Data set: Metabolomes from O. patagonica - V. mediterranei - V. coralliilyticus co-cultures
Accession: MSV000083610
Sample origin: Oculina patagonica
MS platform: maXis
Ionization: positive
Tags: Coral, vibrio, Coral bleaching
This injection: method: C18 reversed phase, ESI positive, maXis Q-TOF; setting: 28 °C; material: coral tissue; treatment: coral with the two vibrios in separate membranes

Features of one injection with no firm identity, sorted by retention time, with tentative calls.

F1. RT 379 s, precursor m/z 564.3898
TOP [60-100%]: [564.3882 [C32H54NO7+ (precursor)],104.1066 [C5H14NO+]]
MID [5-25%]: [562.4361,454.6961,252.1478,168.0921,163.1118 [C11H15O+],153.1153,133.1073,132.1015 [C6H14NO2+],131.0864 [C10H11+],105.1079,103.9757,103.0370]
Result: Likely LDGCC 22:5, CCC=CCC=CCC=CCC=CCC=CCCCCCC(=O)OCC(O)COC(OCC[N+](C)(C)C)C(=O)[O-] or a close isomer (C32H53NO7, [M+H]+).
Chance of each structure for C32H53NO7 [M+H]+: LDGCC 22:5, CCC=CCC=CCC=CCC=CCC=CCCCCCC(=O)OCC(O)COC(OCC[N+](C)(C)C)C(=O)[O-] (14%) | other (86%)

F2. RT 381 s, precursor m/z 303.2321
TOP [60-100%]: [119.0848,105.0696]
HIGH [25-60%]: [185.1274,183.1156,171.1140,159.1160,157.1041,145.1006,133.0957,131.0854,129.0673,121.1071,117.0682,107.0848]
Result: Composition C20H31O2+; not identified further. Some main peaks are unassigned, so the spectrum may be mixed.

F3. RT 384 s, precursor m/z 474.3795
TOP [60-100%]: [236.1484 [C10H22NO5+]]
MID [5-25%]: [456.3778,144.1077,100.0269,98.9867]
LOW [0-5%]: [457.3788,456.3393,412.3661,369.3216,315.2078,237.1439,212.1678,155.0136,151.1549]
Result: Best ion formula, uncertain: C26H52NO6+.

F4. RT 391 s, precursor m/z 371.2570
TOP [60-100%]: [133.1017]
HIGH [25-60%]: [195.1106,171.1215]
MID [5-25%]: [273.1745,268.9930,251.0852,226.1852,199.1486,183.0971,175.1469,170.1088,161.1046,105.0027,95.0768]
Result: Best ion formula, uncertain: C24H35O3+. Some main peaks are unassigned, so the spectrum may be mixed.

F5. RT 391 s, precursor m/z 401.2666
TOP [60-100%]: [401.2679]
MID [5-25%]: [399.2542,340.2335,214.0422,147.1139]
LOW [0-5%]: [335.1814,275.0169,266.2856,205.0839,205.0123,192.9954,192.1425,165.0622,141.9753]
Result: No confident formula. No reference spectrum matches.

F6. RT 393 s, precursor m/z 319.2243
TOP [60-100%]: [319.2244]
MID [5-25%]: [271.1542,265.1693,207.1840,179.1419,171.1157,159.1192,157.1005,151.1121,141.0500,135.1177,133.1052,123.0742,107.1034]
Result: Best ion formula, uncertain: C20H31O3+. This scan alone may not settle the call.

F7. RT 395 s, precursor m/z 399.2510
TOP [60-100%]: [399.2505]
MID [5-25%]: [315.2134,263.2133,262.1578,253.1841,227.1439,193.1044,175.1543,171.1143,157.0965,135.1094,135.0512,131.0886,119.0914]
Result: Best ion formula, uncertain: C23H36NaO4+. This ion alone may not settle the call. Some main peaks are unassigned, so the spectrum may be mixed.

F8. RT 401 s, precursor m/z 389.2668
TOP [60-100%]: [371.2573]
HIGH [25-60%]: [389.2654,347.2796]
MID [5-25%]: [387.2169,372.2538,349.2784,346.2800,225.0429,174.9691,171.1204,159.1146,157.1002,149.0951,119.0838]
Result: Best ion formula, uncertain: C24H37O4+. Some main peaks are unassigned, so the spectrum may be mixed.

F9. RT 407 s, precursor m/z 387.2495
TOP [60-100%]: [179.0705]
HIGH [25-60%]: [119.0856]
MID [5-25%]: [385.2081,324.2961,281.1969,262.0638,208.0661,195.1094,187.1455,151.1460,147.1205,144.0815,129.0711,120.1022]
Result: Best ion formula, uncertain: C22H36NaO4+. This scan alone may not settle the call. Some main peaks are unassigned, so the spectrum may be mixed.

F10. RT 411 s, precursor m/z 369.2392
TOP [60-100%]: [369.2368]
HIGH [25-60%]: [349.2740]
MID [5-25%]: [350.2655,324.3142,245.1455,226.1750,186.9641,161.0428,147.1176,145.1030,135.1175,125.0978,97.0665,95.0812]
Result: Fragments with one fitting formula: 147.1176 C11H15+, 135.1175 C10H15+. No confident formula. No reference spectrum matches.

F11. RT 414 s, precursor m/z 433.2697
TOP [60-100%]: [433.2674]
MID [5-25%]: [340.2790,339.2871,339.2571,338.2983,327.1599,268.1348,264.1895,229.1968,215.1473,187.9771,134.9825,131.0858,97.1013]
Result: Best ion formula, uncertain: C20H43NaO6P+. This ion alone may not settle the call.

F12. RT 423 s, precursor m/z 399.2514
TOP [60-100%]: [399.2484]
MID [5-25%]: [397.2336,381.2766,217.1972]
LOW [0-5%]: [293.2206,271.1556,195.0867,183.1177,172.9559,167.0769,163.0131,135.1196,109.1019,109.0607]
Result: Best ion formula, uncertain: C23H36NaO4+. This scan alone may not settle the call.

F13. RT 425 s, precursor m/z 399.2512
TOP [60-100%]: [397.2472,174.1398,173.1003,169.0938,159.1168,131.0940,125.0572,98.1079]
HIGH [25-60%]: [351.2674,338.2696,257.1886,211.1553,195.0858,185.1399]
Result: Best ion formula, uncertain: C23H36NaO4+. This scan alone may not settle the call.

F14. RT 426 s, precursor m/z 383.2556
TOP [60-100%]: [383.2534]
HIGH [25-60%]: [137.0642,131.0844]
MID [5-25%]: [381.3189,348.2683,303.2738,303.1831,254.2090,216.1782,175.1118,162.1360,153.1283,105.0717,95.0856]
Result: Fragments with one fitting formula: 153.1283 C10H17O+, 95.0856 C7H11+. No confident formula. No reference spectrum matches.

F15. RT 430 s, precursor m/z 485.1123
TOP [60-100%]: [485.1129 [C23H21F3N2NaO3S+ (precursor)]]
MID [5-25%]: [301.0600,299.0620,282.0551,227.0433,225.0592 [C11H13O3S+],207.0312 [C5H10F3O3S+]]
LOW [0-5%]: [483.3133,300.0653,283.0466,226.0666,226.0432 [C12H7F2NNa+],223.0716,209.0310]
Result: Best ion formula, uncertain: C23H21F3N2NaO3S+. This ion alone may not settle the call.

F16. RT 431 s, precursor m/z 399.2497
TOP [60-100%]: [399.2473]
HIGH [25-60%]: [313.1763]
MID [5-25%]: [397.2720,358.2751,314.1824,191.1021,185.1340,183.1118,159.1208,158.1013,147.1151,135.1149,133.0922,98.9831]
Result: Best ion formula, uncertain: C23H36NaO4+. This scan alone may not settle the call.

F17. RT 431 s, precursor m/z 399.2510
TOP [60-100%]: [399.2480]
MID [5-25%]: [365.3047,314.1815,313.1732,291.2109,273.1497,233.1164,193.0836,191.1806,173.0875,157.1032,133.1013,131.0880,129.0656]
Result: Best ion formula, uncertain: C23H36NaO4+. This scan alone may not settle the call.

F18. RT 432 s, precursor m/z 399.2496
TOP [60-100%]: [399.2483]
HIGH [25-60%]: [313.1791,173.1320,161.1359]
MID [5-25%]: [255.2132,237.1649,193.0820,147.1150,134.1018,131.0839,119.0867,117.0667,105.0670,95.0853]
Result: Best ion formula, uncertain: C23H36NaO4+. This scan alone may not settle the call.

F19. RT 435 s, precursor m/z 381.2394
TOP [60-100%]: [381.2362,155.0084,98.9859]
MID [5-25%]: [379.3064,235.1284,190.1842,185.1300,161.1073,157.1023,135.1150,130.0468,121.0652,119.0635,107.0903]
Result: Fragments with one fitting formula: 157.1023 C12H13+. No confident formula. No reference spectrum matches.

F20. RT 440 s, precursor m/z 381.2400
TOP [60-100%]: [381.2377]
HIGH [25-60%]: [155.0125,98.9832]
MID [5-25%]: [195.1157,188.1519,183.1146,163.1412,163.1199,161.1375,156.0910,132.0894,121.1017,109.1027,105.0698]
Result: Fragments with one fitting formula: 121.1017 C9H13+, 105.0698 C8H9+. No confident formula. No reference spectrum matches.

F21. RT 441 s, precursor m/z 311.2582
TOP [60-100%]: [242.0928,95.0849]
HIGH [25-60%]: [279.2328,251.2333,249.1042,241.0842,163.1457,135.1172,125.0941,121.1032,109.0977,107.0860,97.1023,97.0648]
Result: Composition C19H35O3+; not identified further. Some main peaks are unassigned, so the spectrum may be mixed.

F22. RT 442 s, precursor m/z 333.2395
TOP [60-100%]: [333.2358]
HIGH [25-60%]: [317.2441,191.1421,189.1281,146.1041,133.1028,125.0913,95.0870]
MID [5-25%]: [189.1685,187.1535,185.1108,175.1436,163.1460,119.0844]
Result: Fragments with one fitting formula: 95.0870 C7H11+. No confident formula. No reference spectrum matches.

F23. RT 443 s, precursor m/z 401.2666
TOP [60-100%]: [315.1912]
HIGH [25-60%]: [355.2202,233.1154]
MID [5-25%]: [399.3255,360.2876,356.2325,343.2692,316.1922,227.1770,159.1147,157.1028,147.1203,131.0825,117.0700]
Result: Fragments with one fitting formula: 117.0700 C9H9+. No confident formula. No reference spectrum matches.

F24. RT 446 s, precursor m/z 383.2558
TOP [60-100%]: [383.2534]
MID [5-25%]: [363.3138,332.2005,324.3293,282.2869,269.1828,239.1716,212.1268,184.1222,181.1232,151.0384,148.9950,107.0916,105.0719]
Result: Best ion formula, uncertain: C23H36NaO3+. This ion alone may not settle the call.

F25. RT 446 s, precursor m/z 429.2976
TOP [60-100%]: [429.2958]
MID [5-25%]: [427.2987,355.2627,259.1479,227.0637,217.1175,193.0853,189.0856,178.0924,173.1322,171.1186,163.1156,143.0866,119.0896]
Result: Best ion formula, uncertain: C25H42NaO4+. This ion alone may not settle the call.

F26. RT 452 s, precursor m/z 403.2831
TOP [60-100%]: [385.2744 [C25H37O3+ (H2O lost)]]
HIGH [25-60%]: [403.2886 [C25H39O4+ (precursor)],386.2766]
MID [5-25%]: [303.2326 [C20H31O2+ (C5H8O2 lost)],251.1633 [C15H23O3+ (C10H16O lost)],250.1721,193.0765,179.1382,172.1153,161.1285,145.1003 [C11H13+],135.1174 [C10H15+],126.9649,95.0841]
Result: Best ion formula, uncertain: C25H39O4+.

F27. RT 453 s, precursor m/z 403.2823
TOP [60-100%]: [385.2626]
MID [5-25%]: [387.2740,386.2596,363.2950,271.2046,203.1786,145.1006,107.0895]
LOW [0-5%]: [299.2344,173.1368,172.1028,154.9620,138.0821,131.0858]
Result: Best ion formula, uncertain: C23H40NaO4+. This scan alone may not settle the call. Some main peaks are unassigned, so the spectrum may be mixed.

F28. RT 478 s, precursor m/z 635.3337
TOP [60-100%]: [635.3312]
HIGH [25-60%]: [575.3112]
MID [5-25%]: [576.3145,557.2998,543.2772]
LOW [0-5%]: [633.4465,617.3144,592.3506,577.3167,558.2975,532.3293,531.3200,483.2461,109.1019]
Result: Mass differences fit C2H4O2 to 575.3112. Fragments with one fitting formula: 109.1019 C8H13+. No confident formula. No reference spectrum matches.

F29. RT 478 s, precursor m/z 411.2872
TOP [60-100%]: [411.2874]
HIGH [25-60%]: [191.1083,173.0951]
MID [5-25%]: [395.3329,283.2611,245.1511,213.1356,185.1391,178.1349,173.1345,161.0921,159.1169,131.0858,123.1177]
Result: Fragments with one fitting formula: 159.1169 C12H15+, 131.0858 C10H11+, 123.1177 C9H15+. No confident formula. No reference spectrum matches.
